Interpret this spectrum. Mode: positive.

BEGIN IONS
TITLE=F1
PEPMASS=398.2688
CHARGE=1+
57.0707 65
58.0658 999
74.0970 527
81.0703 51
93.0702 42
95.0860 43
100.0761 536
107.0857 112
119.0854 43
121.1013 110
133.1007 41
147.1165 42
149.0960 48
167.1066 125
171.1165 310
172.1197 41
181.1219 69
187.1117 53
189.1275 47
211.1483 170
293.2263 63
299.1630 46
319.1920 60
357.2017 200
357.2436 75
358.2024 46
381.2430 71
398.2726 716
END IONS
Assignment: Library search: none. No confident formula. Low-mass fragments fit 107.0857 C8H11+, 100.0761 C5H10NO+, 81.0703 C6H9+, 74.0970 C4H12N+. Eluted at 366 s.

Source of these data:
Source given for the study: environmental samples
MS platform: Q Exactive HF
Preparation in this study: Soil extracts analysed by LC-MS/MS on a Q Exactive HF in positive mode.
Method: positive mode LC-MS/MS, Q Exactive HF
Material: forest soil
Setting: forest
Project: Tuebingen Forest Soil Meta-Metabolome
Tags: Soil, Meta-Metabolome
